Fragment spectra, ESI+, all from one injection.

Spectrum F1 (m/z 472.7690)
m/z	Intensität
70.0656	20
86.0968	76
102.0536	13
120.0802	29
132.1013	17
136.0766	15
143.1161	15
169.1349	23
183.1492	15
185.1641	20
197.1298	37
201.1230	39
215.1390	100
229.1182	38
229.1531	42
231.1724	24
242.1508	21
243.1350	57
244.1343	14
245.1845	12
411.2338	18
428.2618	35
By mass alone: 132.1013 C6H14NO2+, 86.0968 C5H12N+. Possible markers: 86.0968 (leucine or isoleucine immonium). RT = 3.4 min

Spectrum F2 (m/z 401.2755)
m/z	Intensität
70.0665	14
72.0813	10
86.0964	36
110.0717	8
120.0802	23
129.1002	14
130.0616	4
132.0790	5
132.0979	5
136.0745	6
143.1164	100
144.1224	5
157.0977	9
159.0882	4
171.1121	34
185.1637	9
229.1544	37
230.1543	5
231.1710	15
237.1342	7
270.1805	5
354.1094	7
Likely formula C19H36N4O5 ([M+H]+, ion C19H37N4O5+). RT = 3.4 min

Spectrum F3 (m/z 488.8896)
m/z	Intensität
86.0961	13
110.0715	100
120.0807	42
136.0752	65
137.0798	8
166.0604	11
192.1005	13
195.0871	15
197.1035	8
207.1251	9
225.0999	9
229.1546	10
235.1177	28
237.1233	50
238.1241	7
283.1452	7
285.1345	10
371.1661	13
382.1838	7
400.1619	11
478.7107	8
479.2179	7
By mass alone: 136.0752 C8H10NO+, 86.0961 C5H12N+. Possible markers: 136.0752 (tyrosine immonium). RT = 3.4 min

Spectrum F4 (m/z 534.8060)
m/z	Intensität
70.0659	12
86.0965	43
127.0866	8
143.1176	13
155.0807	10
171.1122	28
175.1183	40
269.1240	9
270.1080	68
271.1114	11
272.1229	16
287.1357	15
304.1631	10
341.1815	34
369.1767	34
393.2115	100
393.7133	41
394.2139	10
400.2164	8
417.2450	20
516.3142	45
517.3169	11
By mass alone: 171.1122 C8H15N2O2+, 143.1176 C7H15N2O+, 86.0965 C5H12N+. Possible markers: 86.0965 (leucine or isoleucine immonium). RT = 3.4 min

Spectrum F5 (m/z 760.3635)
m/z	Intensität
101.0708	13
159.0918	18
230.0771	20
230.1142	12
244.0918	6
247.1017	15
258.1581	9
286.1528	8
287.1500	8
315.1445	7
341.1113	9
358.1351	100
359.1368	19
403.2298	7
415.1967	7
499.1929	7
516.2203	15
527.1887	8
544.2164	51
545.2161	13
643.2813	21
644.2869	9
Likely formula C34H49N9O11 ([M+H]+, ion C34H50N9O11+). Estimated probability 0.87. RT = 3.5 min.
Possible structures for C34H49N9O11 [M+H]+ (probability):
  0.20 CC(C)C(NC(=O)C(NC(=O)C(Cc1c[nH]c2ccccc12)NC(=O)C(CCC(N)=O)NC(=O)C(CC(=O)O)NC(=O)C(N)CC(N)=O)C(C)C)C(=O)O (in silico)
  0.80 other

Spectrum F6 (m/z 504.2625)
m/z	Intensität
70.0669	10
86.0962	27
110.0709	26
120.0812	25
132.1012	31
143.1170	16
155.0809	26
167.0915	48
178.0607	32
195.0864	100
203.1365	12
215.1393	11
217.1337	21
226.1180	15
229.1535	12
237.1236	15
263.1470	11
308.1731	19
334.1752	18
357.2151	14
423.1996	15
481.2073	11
By mass alone: 155.0809 C7H11N2O2+, 110.0709 C5H8N3+, 86.0962 C5H12N+. Possible markers: 110.0709 (histidine immonium), 86.0962 (leucine or isoleucine immonium). RT = 3.5 min

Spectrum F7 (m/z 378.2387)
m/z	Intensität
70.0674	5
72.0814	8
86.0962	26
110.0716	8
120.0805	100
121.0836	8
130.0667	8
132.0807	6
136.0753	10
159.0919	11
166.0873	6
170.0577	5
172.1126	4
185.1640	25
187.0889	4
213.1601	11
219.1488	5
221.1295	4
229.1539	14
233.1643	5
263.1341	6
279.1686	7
Tentatively Val-Ile-Phe, CCC(C)C(NC(=O)C(N)C(C)C)C(=O)NC(Cc1ccccc1)C(=O)O or a related isomer (C20H31N3O4, [M+H]+). Estimated probability 0.52. RT = 3.5 min.
Possible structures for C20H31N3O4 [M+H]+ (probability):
  0.19 Val-Leu-Phe, CC(C)CC(NC(=O)C(N)C(C)C)C(=O)NC(Cc1ccccc1)C(=O)O
  0.08 Val-Ile-Phe, CCC(C)C(NC(=O)C(N)C(C)C)C(=O)NC(Cc1ccccc1)C(=O)O
  0.73 other

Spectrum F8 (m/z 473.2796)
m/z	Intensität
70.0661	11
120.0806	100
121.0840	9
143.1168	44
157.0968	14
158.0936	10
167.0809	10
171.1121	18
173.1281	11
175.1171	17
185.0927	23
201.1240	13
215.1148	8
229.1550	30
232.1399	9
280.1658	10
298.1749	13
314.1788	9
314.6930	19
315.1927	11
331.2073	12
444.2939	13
Likely formula C22H40N4O5S ([M+H]+, ion C22H41N4O5S+). This scan alone may not settle the call. Estimated probability 0.81. RT = 3.5 min

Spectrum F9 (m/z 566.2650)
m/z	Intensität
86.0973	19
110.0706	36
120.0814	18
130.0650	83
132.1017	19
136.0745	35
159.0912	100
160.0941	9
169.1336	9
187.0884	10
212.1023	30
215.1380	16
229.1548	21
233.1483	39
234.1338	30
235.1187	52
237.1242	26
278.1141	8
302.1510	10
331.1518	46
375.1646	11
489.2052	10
By mass alone: 159.0912 C10H11N2+, 130.0650 C9H8N+, 110.0706 C5H8N3+. Possible markers: 159.0912 (tryptophan immonium), 130.0650 (indole methylene), 110.0706 (histidine immonium). RT = 3.5 min

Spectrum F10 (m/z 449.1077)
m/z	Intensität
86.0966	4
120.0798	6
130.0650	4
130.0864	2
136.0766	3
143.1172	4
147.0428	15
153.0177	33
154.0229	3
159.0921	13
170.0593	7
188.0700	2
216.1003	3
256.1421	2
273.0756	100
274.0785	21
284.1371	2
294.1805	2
Neutral losses: C6H8O6 to 273.0756. The ion is C21H21O11+. This scan alone may not settle the call. Estimated probability 0.97. RT = 3.5 min

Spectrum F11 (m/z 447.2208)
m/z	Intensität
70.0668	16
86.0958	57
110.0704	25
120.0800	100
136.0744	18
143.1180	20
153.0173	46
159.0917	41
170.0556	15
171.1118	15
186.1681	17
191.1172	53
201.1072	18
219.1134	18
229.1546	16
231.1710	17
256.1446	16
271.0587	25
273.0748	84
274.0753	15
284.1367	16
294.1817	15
By mass alone: 159.0917 C10H11N2+, 110.0704 C5H8N3+, 86.0958 C5H12N+. Possible markers: 159.0917 (tryptophan immonium), 110.0704 (histidine immonium), 86.0958 (leucine or isoleucine immonium). RT = 3.6 min

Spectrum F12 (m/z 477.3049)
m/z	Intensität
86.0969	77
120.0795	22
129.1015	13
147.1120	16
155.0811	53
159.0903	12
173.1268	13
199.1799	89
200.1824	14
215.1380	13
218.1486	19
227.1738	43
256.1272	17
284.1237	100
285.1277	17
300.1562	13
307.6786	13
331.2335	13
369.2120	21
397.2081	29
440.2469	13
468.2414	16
By mass alone: 155.0811 C7H11N2O2+, 147.1120 C6H15N2O2+. RT = 3.6 min

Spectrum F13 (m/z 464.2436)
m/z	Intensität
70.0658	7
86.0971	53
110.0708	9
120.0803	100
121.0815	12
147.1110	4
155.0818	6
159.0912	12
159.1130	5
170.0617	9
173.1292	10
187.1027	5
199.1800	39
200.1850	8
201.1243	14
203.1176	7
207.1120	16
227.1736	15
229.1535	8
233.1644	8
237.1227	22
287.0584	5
By mass alone: 159.0912 C10H11N2+, 110.0708 C5H8N3+. RT = 3.6 min

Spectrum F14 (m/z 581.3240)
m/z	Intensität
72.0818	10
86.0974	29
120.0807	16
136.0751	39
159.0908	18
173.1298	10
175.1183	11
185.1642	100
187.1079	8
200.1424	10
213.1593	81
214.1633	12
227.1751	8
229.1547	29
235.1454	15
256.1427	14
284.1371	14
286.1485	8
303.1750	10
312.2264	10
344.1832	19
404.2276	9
By mass alone: 159.0908 C10H11N2+, 136.0751 C8H10NO+. Possible markers: 159.0908 (tryptophan immonium), 136.0751 (tyrosine immonium). RT = 3.6 min

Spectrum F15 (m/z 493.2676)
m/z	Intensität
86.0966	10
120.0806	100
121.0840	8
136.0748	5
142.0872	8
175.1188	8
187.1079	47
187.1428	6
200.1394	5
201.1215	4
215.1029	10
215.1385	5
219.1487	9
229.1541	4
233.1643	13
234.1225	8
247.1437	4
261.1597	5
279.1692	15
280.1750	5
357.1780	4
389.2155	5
Best ion formula, uncertain: C24H37N4O7+. This scan alone may not settle the call. Estimated probability 0.73. RT = 3.6 min

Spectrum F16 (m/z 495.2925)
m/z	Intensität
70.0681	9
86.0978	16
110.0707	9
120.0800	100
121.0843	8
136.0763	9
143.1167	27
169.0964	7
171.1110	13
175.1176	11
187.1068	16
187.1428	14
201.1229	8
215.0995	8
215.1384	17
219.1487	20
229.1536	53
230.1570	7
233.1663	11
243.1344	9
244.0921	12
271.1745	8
By mass alone: 110.0707 C5H8N3+. RT = 3.7 min

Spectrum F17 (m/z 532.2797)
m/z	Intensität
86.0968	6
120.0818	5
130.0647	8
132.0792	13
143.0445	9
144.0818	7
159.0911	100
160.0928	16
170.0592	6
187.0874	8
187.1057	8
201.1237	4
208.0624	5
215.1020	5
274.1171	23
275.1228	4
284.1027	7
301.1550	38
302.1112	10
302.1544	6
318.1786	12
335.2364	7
By mass alone: 159.0911 C10H11N2+, 143.0445 C5H7N2O3+, 130.0647 C9H8N+. Possible markers: 159.0911 (tryptophan immonium). RT = 3.7 min

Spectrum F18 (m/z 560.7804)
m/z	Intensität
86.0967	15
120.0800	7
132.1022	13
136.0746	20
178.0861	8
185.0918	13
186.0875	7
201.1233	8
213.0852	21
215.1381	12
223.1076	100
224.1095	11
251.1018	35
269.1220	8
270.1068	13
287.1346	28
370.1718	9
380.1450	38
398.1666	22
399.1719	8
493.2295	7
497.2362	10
By mass alone: 132.1022 C6H14NO2+, 86.0967 C5H12N+. RT = 3.7 min

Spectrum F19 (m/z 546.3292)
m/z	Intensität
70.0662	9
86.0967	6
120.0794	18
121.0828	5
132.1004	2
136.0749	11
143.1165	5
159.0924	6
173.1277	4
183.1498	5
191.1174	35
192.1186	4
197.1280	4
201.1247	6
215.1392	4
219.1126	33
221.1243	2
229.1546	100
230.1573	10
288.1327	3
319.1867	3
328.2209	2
Likely formula C28H43N5O6 ([M+H]+, ion C28H44N5O6+). Likely class: Polypeptides. Estimated probability 0.85. RT = 3.7 min

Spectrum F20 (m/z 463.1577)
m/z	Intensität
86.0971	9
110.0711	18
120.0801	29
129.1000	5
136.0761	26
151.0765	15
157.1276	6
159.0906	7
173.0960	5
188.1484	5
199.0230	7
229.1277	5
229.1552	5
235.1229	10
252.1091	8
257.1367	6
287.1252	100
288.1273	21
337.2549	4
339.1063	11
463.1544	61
Neutral losses: C6H8O6 to 287.1252. By mass alone: 110.0711 C5H8N3+. Possible markers: 110.0711 (histidine immonium). RT = 3.8 min

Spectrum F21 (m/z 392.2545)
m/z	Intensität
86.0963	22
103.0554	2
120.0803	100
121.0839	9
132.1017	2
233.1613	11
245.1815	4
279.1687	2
Tentatively Phe-Leu-Ile, CCC(C)C(NC(=O)C(CC(C)C)NC(=O)C(N)Cc1ccccc1)C(=O)O or a related isomer (C21H33N3O4, [M+H]+). Estimated probability 0.53. RT = 3.8 min

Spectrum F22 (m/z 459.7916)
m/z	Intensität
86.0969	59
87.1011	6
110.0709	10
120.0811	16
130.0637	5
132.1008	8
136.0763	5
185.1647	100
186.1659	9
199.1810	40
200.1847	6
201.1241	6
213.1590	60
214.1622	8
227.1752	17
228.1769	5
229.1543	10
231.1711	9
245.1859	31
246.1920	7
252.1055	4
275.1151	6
By mass alone: 110.0709 C5H8N3+. RT = 3.8 min

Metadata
Source: Mus musculus
Acquired on: impact
Preparation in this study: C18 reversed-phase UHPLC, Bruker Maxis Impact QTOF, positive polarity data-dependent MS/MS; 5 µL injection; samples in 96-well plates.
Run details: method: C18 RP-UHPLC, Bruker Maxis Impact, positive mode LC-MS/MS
